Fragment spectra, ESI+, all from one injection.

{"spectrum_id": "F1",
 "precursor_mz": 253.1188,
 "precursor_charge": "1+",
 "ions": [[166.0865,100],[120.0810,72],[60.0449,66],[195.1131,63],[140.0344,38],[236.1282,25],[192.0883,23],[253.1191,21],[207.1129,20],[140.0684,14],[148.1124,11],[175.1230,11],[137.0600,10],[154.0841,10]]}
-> Likely Ser-phe, NC(CO)C(=O)NC(Cc1ccccc1)C(=O)O or a close isomer (C12H16N2O4, [M+H]+). Elutes at 0.8 min.
Peak assignments: m/z 253.1191 C12H17N2O4+ (precursor) | m/z 207.1129 C11H15N2O2+ (CH2O2 lost) | m/z 195.1131 C10H15N2O2+ (C2H2O2 lost) | m/z 175.1230 C11H15N2+ (CH2O4 lost) | m/z 166.0865 C9H12NO2+ (C3H5NO2 lost) | m/z 148.1124 C10H14N+ | m/z 140.0344 C6H6NO3+ | m/z 137.0600 C8H9O2+ | m/z 120.0810 C8H10N+ | m/z 60.0449 C2H6NO+
Structure candidates for C12H16N2O4 [M+H]+, most likely first: 74% Ser-phe, NC(CO)C(=O)NC(Cc1ccccc1)C(=O)O | 26% something else

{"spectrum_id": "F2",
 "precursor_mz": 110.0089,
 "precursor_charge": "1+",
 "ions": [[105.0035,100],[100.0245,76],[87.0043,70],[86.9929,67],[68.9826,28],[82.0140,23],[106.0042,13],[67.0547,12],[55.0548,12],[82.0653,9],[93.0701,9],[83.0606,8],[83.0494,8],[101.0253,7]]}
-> Likely magnesium adduct ion: MgC3H4NO2+. Elutes at 0.8 min.

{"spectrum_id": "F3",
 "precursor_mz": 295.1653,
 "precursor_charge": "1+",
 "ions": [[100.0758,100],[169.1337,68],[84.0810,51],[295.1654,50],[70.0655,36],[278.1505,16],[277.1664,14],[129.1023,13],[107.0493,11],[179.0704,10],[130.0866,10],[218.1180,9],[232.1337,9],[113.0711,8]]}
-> Best ion formula, uncertain: C15H23N2O4+. A better scan would help confirm this. Elutes at 0.9 min.
Peak assignments: m/z 295.1654 C15H23N2O4+ (precursor) | m/z 232.1337 C14H18NO2+ (CH5NO2 lost) | m/z 218.1180 C13H16NO2+ (C2H7NO2 lost) | m/z 179.0704 C10H11O3+ | m/z 169.1337 C9H17N2O+ | m/z 130.0866 C6H12NO2+ | m/z 129.1023 C6H13N2O+ | m/z 113.0711 C5H9N2O+ | m/z 107.0493 C7H7O+ | m/z 100.0758 C5H10NO+ | m/z 84.0810 C5H10N+ | m/z 70.0655 C4H8N+

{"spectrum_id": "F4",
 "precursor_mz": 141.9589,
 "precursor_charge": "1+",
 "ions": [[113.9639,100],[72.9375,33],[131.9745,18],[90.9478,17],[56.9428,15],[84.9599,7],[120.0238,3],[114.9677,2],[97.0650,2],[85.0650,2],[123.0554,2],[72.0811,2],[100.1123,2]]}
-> Reads as inorganic or metal-containing ion. Elutes at 0.9 min.

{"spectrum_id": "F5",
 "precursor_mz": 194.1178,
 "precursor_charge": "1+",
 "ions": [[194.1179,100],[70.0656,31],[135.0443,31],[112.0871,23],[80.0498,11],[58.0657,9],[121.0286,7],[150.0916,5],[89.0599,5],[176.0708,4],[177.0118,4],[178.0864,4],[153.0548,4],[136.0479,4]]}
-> Ion C11H16NO2+, likely [M+H]+ of C11H15NO2; structure open. A better scan would help confirm this. Elutes at 0.9 min.
Peak assignments: m/z 194.1179 C11H16NO2+ (precursor) | m/z 178.0864 C10H12NO2+ (CH4 lost) | m/z 150.0916 C9H12NO+ (C2H4O lost) | m/z 135.0443 C8H7O2+ (C3H9N lost) | m/z 121.0286 C7H5O2+ (C4H11N lost) | m/z 80.0498 C5H6N+ | m/z 70.0656 C4H8N+ | m/z 58.0657 C3H8N+

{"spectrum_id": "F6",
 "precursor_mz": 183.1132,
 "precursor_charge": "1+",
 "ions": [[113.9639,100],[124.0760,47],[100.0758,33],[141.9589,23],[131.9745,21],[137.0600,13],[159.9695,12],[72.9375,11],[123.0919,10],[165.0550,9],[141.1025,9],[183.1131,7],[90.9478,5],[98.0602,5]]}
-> Best ion formula, uncertain: C9H15N2O2+. Another ion of the same compound would help confirm this. Some main peaks are unassigned, so the spectrum may be mixed. Elutes at 0.9 min.

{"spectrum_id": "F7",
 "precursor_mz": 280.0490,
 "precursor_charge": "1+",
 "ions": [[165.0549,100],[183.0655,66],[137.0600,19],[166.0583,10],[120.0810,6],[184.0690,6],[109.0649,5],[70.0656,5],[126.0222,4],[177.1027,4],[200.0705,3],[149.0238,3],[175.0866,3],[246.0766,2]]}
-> Best ion formula, uncertain: C9H14NO7S+. Some main peaks are unassigned, so the spectrum may be mixed. Elutes at 0.9 min.

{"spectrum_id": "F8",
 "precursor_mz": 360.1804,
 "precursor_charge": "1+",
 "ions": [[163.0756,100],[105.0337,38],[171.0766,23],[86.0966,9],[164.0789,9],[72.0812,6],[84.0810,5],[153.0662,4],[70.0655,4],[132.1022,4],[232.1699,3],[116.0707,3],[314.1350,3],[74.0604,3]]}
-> Tentatively Di(propylene glycol) dibenzoate, CC(COCC(C)OC(=O)c1ccccc1)OC(=O)c1ccccc1 (C20H22O5, [M+NH4]+). Elutes at 0.9 min.
Peak assignments: m/z 163.0756 C10H11O2+ | m/z 105.0337 C7H5O+
Structure candidates for C20H22O5 [M+NH4]+, most likely first: 59% Di(propylene glycol) dibenzoate, CC(COCC(C)OC(=O)c1ccccc1)OC(=O)c1ccccc1 | 14% 2-(2-benzoyloxypropoxy)propyl benzoate, CC(COC(=O)c1ccccc1)OCC(C)OC(=O)c1ccccc1 | 6% 2-(1-benzoyloxypropan-2-yloxy)propyl benzoate, CC(COC(=O)c1ccccc1)OC(C)COC(=O)c1ccccc1 | 4% 3-(3-benzoyloxypropoxy)propyl benzoate, O=C(OCCCOCCCOC(=O)c1ccccc1)c1ccccc1 | 17% something else

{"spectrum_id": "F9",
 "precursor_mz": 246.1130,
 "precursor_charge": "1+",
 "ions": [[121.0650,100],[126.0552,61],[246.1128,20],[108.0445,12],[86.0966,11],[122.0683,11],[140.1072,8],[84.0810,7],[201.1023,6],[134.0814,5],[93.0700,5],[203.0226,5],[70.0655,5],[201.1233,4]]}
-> Best ion formula, uncertain: C14H16NO3+. Elutes at 0.9 min.
Peak assignments: m/z 246.1128 C14H16NO3+ (precursor) | m/z 126.0552 C6H8NO2+ | m/z 121.0650 C8H9O+ | m/z 108.0445 C6H6NO+ | m/z 93.0700 C7H9+ | m/z 84.0810 C5H10N+ | m/z 70.0655 C4H8N+

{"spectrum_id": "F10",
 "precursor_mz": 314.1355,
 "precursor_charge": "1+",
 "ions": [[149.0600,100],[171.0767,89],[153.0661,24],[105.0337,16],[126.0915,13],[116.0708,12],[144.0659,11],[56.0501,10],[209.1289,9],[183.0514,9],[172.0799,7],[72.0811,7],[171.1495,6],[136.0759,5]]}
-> Formula candidates: C13H20N3O6+ (87% of fragment height). The first would be C13H19N3O6 as [M+H]+. Under C13H20N3O6+: fragments: 209.1289 C11H17N2O2+, 171.0767 C7H11N2O3+, 153.0661 C7H9N2O2+, 149.0600 C9H9O2+, 144.0659 C6H10NO3+, 136.0759 C8H10NO+, 126.0915 C7H12NO+, 116.0708 C5H10NO2+, 105.0337 C7H5O+, 72.0811 C4H10N+, 56.0501 C3H6N+. Elutes at 0.9 min.

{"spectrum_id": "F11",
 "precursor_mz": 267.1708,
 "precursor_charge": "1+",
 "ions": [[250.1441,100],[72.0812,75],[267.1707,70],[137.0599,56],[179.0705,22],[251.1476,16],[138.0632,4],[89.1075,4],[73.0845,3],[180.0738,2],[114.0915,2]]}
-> [M+H]+ of C14H22N2O3, probably COc1cc(CCC(=O)NCCCCN)ccc1O. Elutes at 0.9 min.
Peak assignments: m/z 267.1707 C14H23N2O3+ (precursor) | m/z 250.1441 C14H20NO3+ (NH3 lost) | m/z 179.0705 C10H11O3+ (C4H12N2 lost) | m/z 137.0599 C8H9O2+ | m/z 72.0812 C4H10N+
Structure candidates for C14H22N2O3 [M+H]+, most likely first: 77% COc1cc(CCC(=O)NCCCCN)ccc1O | 23% something else

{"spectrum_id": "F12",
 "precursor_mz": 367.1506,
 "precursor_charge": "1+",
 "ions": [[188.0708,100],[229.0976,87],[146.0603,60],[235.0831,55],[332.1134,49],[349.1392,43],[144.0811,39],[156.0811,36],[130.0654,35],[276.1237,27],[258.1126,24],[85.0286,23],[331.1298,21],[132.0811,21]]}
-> Likely 1-beta-D-Glucopyranosyl-L-tryptophan, NC(Cc1cn(C2OC(CO)C(O)C(O)C2O)c2ccccc12)C(=O)O or a close isomer (C17H22N2O7, [M+H]+). Elutes at 0.9 min.
Peak assignments: m/z 349.1392 C17H21N2O6+ (H2O lost) | m/z 332.1134 C17H18NO6+ (H2O + NH3 lost) | m/z 331.1298 C17H19N2O5+ (2 H2O lost) | m/z 276.1237 C15H18NO4+ (C2H5NO3 lost) | m/z 258.1126 C15H16NO3+ | m/z 229.0976 C13H13N2O2+ | m/z 188.0708 C11H10NO2+ | m/z 156.0811 C11H10N+ | m/z 146.0603 C9H8NO+ | m/z 144.0811 C10H10N+ | m/z 132.0811 C9H10N+ | m/z 130.0654 C9H8N+ | m/z 85.0286 C4H5O2+
Structure candidates for C17H22N2O7 [M+H]+, most likely first: 30% Tryptophan 2-C-mannoside, NC(Cc1c(C2OC(CO)C(O)C(O)C2O)[nH]c2ccccc12)C(=O)O | 22% 1-beta-D-Glucopyranosyl-L-tryptophan, NC(Cc1cn(C2OC(CO)C(O)C(O)C2O)c2ccccc12)C(=O)O | 3% O=C(O)C1Cc2c([nH]c3ccccc23)C(C(O)C(O)C(O)C(O)CO)N1 | 45% something else

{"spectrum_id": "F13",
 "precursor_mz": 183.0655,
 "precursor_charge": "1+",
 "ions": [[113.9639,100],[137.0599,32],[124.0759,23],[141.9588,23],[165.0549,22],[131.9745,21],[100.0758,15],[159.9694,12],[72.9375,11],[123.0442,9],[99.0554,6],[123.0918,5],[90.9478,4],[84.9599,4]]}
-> Ion C9H11O4+, likely [M+H]+ of C9H10O4; structure open. Some main peaks are unassigned, so the spectrum may be mixed. Elutes at 0.9 min.

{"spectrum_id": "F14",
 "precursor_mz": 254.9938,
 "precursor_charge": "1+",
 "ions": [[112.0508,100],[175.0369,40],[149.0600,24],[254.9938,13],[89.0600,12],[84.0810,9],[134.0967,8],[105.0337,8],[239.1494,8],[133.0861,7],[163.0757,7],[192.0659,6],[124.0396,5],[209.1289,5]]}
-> Best ion formula, uncertain: C8H8NaO6S+. Elutes at 0.9 min.

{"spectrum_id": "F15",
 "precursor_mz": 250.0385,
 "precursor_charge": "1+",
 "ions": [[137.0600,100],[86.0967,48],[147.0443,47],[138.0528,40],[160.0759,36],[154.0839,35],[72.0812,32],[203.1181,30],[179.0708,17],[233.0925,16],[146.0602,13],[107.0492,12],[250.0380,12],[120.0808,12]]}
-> Low-mass fragments fit 107.0492 C7H7O+, 72.0812 C4H10N+. Elutes at 0.9 min.

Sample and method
Organism or sample type: Mus musculus
Instrument: Q Exactive
Method: C18 positive mode DDA Q Exactive
Material: feces
Data set: Maternal Infant Mouse Antibiotics
